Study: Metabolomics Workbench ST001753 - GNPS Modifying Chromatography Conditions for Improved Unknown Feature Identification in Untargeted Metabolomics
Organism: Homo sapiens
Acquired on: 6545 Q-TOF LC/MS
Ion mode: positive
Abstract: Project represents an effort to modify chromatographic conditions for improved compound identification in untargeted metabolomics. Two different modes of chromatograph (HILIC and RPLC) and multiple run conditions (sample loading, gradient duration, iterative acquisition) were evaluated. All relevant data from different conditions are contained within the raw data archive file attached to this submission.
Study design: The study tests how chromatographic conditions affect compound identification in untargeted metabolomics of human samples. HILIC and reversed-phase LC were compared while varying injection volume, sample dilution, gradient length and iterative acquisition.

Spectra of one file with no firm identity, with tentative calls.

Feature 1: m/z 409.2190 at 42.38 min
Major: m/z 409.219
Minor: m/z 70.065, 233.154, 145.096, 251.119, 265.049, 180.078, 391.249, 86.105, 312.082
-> By mass alone: 145.096 C6H13N2O2+, 70.065 C4H8N+. No formula scored well. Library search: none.

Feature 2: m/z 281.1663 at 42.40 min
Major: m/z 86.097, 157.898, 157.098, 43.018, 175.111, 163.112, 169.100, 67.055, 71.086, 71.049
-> By mass alone: 86.097 C5H12N+, 71.086 C5H11+, 67.055 C5H7+, 43.018 C2H3O+. No formula scored well. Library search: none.

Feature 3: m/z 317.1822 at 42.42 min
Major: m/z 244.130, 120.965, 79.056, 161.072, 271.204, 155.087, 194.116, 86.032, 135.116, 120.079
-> No formula scored well. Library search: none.

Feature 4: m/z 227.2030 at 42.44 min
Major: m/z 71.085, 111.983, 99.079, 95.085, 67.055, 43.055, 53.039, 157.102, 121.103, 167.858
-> By mass alone: 43.055 C3H7+. No formula scored well. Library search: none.

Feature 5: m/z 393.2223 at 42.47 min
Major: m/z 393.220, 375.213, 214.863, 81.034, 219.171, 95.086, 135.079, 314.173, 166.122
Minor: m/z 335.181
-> By mass alone: 95.086 C7H11+, 81.034 C5H5O+. No formula scored well. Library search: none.

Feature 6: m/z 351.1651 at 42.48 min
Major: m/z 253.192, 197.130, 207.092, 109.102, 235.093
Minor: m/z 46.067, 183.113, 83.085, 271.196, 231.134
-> By mass alone: 109.102 C8H13+, 83.085 C6H11+. No formula scored well. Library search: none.

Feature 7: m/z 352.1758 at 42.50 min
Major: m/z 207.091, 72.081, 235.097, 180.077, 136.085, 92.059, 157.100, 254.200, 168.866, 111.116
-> Mass differences fit H3PO4 to 254.200. By mass alone: 111.116 C8H15+, 72.081 C4H10N+. No formula scored well. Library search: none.

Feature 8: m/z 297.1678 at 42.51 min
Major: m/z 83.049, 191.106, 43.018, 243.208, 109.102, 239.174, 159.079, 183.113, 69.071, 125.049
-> By mass alone: 109.102 C8H13+, 69.071 C5H9+, 43.018 C2H3O+. No formula scored well. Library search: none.

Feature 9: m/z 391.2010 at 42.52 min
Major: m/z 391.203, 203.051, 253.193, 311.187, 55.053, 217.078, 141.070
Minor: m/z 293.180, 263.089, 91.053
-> By mass alone: 141.070 C11H9+. No formula scored well. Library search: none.

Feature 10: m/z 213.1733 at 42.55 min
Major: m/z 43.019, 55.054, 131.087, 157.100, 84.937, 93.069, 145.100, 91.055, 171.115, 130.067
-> No formula scored well. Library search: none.

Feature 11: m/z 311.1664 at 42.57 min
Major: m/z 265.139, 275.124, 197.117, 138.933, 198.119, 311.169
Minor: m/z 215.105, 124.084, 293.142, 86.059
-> By mass alone: 86.059 C4H8NO+. No formula scored well. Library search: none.

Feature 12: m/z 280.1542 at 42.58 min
Major: m/z 86.096 [C5H12N+], 93.070 [C7H9+]
Minor: m/z 41.039 [C3H5+], 151.074, 110.060 [C6H8NO+], 212.235, 208.907, 136.921, 208.833, 177.054 [C10H9O3+]
-> Best ion formula, uncertain: C15H22NO4+.

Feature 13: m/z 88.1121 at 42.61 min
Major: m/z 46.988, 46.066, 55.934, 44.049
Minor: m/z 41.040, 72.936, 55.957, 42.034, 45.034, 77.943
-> Likely formula C5H13N ([M+H]+, ion C5H14N+). Much of the strong signal is not assigned to this ion.

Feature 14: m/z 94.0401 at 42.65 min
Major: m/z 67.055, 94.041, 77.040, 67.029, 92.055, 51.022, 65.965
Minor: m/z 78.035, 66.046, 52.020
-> Best ion formula, uncertain: C4H4N3+. Much of the strong signal is not assigned to this ion.

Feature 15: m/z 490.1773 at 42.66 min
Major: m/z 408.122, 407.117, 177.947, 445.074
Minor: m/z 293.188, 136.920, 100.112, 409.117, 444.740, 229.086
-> By mass alone: 100.112 C6H14N+. No formula scored well. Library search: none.

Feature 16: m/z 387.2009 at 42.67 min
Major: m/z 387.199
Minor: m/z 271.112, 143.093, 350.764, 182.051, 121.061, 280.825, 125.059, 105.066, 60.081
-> By mass alone: 60.081 C3H10N+. No formula scored well. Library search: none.

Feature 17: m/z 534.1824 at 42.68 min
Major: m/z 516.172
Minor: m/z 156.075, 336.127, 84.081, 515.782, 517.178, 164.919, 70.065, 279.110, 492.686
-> Mass differences fit H2O to 516.172. By mass alone: 84.081 C5H10N+, 70.065 C4H8N+. No formula scored well. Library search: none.

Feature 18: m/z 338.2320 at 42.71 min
Major: m/z 219.173 [C15H23O+]
Minor: m/z 74.060 [C3H8NO+], 135.115, 60.082 [C3H10N+], 85.027 [C4H5O2+], 69.069 [C5H9+], 99.045 [C5H7O2+], 81.071 [C6H9+], 120.067, 86.059 [C4H8NO+]
-> Likely formula C19H31NO4 ([M+H]+, ion C19H32NO4+).

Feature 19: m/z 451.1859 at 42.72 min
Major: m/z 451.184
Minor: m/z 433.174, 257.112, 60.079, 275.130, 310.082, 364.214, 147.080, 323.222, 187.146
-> Mass differences fit H2O to 433.174. No formula scored well. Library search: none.

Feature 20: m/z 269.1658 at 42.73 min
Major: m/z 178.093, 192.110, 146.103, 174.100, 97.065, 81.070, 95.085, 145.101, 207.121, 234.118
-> By mass alone: 145.101 C11H13+, 97.065 C6H9O+, 95.085 C7H11+, 81.070 C6H9+. No formula scored well. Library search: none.

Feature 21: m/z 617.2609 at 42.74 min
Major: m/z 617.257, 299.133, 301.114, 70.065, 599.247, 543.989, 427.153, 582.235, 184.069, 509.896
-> Mass differences fit H2O to 599.247. By mass alone: 70.065 C4H8N+. Tentative formulas, best first: C36H38N2NaO6+, score 0.14. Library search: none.

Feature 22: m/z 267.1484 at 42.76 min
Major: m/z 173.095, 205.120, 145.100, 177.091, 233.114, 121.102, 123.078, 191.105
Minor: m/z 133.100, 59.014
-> By mass alone: 121.102 C9H13+. No formula scored well. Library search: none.

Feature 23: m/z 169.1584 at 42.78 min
Major: m/z 69.070 [C5H9+], 96.936, 95.087 [C7H11+ (C4H10O lost)]
Minor: m/z 55.054 [C4H7+], 52.947, 96.020, 81.069 [C6H9+ (C5H12O lost)], 77.038, 123.080, 43.018 [C2H3O+]
-> Likely formula C11H20O ([M+H]+, ion C11H21O+).
Candidates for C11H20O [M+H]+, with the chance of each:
  3-propan-2-yl-4-propylcyclopentan-1-one, CCCC1CC(=O)CC1C(C)C (0.13)
  2-undecenal, CCCCCCCCC=CC=O (0.06)
  undec-4-enal, CCCCCCC=CCCC=O (0.05)
  other (0.76)

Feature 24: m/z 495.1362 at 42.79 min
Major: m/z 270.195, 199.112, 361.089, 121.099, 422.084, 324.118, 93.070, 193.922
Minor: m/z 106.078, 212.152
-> By mass alone: 93.070 C7H9+. No formula scored well. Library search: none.

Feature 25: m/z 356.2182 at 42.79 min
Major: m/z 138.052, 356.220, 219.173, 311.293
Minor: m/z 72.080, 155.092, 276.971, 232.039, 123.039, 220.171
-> By mass alone: 72.080 C4H10N+. No formula scored well. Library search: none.

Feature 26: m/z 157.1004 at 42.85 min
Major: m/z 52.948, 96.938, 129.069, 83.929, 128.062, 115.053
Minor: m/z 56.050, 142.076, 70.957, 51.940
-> Best ion formula, uncertain: C12H13+. This spectrum alone may not be enough to confirm it. Much of the strong signal is not assigned to this ion.

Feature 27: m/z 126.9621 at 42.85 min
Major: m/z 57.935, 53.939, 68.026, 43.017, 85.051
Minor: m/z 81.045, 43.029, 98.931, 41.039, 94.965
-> Reads as inorganic or metal-containing ion.

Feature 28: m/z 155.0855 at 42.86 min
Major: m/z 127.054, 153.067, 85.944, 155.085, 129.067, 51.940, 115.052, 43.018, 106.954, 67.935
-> Best ion formula, uncertain: C12H11+. Much of the strong signal is not assigned to this ion.

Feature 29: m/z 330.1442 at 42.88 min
Major: m/z 284.138 [C16H18N3O2+ (CH2O2 lost)], 219.172, 165.065 [C8H9N2O2+]
Minor: m/z 330.145 [C17H20N3O4+ precursor], 193.083, 137.069, 96.046, 187.144, 271.107 [C15H15N2O3+ (C2H5NO lost)], 211.038 [C13H7O3+]
-> Likely formula C17H19N3O4 ([M+H]+, ion C17H20N3O4+).

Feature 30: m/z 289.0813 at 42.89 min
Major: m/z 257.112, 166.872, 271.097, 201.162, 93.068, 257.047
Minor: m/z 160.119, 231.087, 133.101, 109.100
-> No formula scored well. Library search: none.

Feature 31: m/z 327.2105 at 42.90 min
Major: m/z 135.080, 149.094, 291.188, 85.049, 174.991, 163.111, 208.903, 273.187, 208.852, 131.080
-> Mass differences fit 2 H2O to 291.188. No formula scored well. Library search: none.

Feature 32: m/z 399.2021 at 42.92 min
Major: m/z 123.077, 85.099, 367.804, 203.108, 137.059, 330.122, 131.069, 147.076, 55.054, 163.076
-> By mass alone: 147.076 C5H11N2O3+, 55.054 C4H7+. No formula scored well. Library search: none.

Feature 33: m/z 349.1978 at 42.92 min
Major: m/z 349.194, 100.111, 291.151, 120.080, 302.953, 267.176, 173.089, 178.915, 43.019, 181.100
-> By mass alone: 100.111 C6H14N+. No formula scored well. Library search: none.

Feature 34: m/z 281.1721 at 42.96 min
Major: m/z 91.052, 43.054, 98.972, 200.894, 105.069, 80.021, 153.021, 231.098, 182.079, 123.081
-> By mass alone: 43.054 C3H7+. No formula scored well. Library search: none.
